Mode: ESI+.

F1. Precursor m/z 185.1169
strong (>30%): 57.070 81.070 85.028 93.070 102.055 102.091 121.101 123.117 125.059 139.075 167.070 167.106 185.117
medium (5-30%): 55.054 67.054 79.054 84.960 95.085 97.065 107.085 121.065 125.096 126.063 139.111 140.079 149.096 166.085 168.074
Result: Precursor loses H2O to 167.106, 2 H2O to 149.096, C2H6O to 139.075, CH2O2 + H2O to 121.101. Ion C10H17O3+, likely [M+H]+ of C10H16O3; structure open. Observed at 2.1 min.

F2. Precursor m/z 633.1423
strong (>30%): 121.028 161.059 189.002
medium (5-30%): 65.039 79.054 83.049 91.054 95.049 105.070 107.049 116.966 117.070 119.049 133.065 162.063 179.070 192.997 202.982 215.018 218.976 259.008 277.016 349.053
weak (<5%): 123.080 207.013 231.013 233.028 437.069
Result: Small ions: 107.049 C7H7O+, 105.070 C8H9+, 95.049 C6H7O+, 91.054 C7H7+, 79.054 C6H7+. Formula candidates: C27H30NaO16+, score 0.32. Observed at 2.2 min.

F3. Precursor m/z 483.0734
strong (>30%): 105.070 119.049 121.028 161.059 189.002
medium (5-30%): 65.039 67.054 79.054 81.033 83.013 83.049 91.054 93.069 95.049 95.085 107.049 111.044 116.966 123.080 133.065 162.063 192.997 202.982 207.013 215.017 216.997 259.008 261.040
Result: Formula candidates: C24H19O9S+, score 0.57; C18H20NaO14+, score 0.36. Under C24H19O9S+: assigned ions: 189.002 C6H5O7+, 161.059 C10H9O2+, 121.028 C7H5O2+, 119.049 C8H7O+, 105.070 C8H9+, 79.054 C6H7+. Observed at 2.2 min.

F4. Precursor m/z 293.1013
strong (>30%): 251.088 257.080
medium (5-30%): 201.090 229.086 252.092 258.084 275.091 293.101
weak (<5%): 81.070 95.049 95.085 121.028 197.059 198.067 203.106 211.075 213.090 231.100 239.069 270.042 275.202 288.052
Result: Precursor loses H2O to 275.091, 2 H2O to 257.080, CH2O2 + H2O to 229.086. Assigned ions: 275.091 C15H15O5+, 257.080 C15H13O4+, 229.086 C14H13O3+, 201.090 C13H13O2+. The ion is C15H17O6+. Observed at 2.2 min.

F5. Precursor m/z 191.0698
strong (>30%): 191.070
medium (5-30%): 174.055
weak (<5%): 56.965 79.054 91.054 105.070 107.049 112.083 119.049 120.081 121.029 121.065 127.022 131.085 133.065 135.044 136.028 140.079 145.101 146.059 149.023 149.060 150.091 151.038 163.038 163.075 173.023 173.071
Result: Precursor loses CO to 163.075, C2H4 to 163.038. Small ions: 121.065 C8H9O+, 107.049 C7H7O+, 105.070 C8H9+, 91.054 C7H7+, 79.054 C6H7+. Observed at 2.3 min.

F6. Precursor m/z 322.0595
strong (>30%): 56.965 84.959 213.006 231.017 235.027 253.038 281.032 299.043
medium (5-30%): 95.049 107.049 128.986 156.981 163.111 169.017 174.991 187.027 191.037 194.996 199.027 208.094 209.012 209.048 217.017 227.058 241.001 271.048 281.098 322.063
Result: Probably not a sample metabolite as such: calcium adduct ion, CaC13H16NO6+. Observed at 2.3 min.

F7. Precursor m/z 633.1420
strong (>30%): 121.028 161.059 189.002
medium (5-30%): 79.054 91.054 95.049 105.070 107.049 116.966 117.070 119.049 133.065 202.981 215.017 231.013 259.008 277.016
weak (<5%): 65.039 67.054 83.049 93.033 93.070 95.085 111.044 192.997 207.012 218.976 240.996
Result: Small ions: 107.049 C7H7O+, 105.070 C8H9+, 95.049 C6H7O+, 91.054 C7H7+, 79.054 C6H7+. Formula candidates: C27H30NaO16+, score 0.49; C29H29O16+, score 0.19. Observed at 2.4 min.

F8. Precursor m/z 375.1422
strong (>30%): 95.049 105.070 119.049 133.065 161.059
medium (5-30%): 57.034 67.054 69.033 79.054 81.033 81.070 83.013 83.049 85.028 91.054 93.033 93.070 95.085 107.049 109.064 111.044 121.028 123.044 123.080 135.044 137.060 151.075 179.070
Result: Assigned ions: 161.059 C10H9O2+, 119.049 C8H7O+, 95.049 C6H7O+. Tentative composition C20H23O7+. Observed at 2.4 min.

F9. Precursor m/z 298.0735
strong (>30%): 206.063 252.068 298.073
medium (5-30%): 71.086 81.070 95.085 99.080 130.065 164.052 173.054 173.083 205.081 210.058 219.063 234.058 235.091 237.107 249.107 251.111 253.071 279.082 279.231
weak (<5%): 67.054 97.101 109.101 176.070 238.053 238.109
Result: Precursor loses CH2O2 to 252.068. Assigned ions: 252.068 C12H14NO3S+, 234.058 C12H12NO2S+, 206.063 C11H12NOS+, 81.070 C6H9+. Ion C13H16NO5S+, likely [M+H]+ of C13H15NO5S; structure open. Observed at 2.4 min.

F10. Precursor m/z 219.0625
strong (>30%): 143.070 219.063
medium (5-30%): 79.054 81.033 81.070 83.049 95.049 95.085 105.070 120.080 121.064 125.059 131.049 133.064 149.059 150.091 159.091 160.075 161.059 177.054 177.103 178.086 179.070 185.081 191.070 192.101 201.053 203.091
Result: Precursor loses H2O to 201.053. Fragments: 143.070 C7H11O3+, 133.064 C9H9O+. Ion C10H12NaO4+, likely [M+Na]+ of C10H12O4; structure open. Observed at 2.4 min.

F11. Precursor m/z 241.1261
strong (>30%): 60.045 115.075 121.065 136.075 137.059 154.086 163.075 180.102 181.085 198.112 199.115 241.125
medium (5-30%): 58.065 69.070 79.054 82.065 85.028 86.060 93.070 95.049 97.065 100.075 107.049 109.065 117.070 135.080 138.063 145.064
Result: Precursor loses C2H2O to 199.115. Tentative composition C12H18NO4+. The selected precursor is its M+1 isotope peak. Observed at 2.4 min.

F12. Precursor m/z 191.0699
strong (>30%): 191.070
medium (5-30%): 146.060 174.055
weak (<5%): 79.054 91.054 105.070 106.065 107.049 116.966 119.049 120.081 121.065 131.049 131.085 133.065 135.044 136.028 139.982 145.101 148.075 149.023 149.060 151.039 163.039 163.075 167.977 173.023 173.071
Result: Probably not a sample metabolite as such: calcium adduct ion, CaC5H15N2O3+. Observed at 2.5 min.

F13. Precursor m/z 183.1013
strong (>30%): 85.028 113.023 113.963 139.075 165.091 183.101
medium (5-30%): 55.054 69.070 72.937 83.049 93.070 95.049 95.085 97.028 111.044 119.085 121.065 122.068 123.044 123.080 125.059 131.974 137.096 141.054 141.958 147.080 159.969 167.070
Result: Precursor loses H2O to 165.091, 2 H2O to 147.080, C3H6 to 141.054, CH2O2 + H2O to 119.085. Assigned ions: 139.075 C8H11O2+, 113.023 C5H5O3+. Ion C10H15O3+, likely [M+H]+ of C10H14O3; structure open. Observed at 2.6 min.

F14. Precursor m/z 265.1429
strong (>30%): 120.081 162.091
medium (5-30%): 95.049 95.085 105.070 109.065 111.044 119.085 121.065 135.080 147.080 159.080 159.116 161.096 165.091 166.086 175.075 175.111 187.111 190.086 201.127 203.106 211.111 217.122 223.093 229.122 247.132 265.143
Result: Precursor loses H2O to 247.132. Small ions: 159.116 C12H15+, 135.080 C9H11O+, 120.081 C8H10N+, 119.085 C9H11+, 95.049 C6H7O+. Possible markers: 120.081 (phenylalanine immonium). Observed at 2.6 min.

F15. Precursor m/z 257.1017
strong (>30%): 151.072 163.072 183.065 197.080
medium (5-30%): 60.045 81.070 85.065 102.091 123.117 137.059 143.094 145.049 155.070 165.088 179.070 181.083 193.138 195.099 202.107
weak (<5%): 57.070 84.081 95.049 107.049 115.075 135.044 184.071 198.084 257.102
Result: Precursor loses C2H4O2 to 197.080. Main product ions: 197.080 C10H13O4+, 183.065 C9H11O4+, 179.070 C10H11O3+, 137.059 C8H9O2+, 123.117 C9H15+, 81.070 C6H9+. Tentative composition C12H17O6+. Some main peaks are unassigned, so the spectrum may be mixed. Observed at 2.6 min.

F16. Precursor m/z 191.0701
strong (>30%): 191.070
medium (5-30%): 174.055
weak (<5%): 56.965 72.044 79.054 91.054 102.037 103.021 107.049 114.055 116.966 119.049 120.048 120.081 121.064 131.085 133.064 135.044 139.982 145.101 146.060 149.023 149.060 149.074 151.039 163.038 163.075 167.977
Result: Precursor loses CO to 163.075, C2H4 to 163.038, C3H6 to 149.023. Small ions: 131.085 C10H11+, 121.064 C8H9O+, 114.055 C5H8NO2+, 107.049 C7H7O+, 79.054 C6H7+. Observed at 2.6 min.

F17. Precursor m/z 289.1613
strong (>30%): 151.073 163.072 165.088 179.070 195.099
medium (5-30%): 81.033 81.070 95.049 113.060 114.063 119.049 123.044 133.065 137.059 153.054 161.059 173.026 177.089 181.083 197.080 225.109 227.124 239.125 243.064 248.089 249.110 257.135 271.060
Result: Assigned ions: 239.125 C9H15N6O2+, 225.109 C8H13N6O2+, 195.099 C7H11N6O+, 113.060 C6H9O2+, 81.070 C6H9+, 81.033 C5H5O+. Ion C10H21N6O4+, likely [M+H]+ of C10H20N6O4; structure open. Observed at 2.7 min.

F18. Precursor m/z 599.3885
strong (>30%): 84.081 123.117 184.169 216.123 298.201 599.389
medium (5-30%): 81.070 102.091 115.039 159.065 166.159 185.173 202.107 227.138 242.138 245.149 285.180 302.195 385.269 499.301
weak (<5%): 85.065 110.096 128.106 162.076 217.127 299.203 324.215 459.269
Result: Main product ions: 298.201 C16H28NO4+, 216.123 C10H18NO4+, 184.169 C11H22NO+, 159.065 C7H11O4+, 123.117 C9H15+, 84.081 C5H10N+. Tentative composition C31H55N2O9+. Observed at 2.7 min.

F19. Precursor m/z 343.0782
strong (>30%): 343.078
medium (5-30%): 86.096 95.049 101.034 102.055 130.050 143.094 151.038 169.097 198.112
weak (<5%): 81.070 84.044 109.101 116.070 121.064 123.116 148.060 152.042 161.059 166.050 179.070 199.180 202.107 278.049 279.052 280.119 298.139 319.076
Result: Small ions: 169.097 C8H13N2O2+, 130.050 C5H8NO3+, 102.055 C4H8NO2+, 101.034 C3H5N2O2+, 86.096 C5H12N+. Possible markers: 86.096 (leucine or isoleucine immonium). Observed at 2.8 min.

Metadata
Organism or sample type: Alternaria
Acquired on: Q Exactive
Study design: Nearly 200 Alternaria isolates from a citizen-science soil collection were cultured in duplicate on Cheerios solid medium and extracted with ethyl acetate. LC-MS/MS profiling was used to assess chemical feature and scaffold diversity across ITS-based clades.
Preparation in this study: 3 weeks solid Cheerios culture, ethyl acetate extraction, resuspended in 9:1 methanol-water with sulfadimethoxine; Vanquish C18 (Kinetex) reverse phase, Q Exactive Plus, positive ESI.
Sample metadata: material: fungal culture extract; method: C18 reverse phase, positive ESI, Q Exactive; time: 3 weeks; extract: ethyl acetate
Project: Chemical and Genetic Fungal Diversity
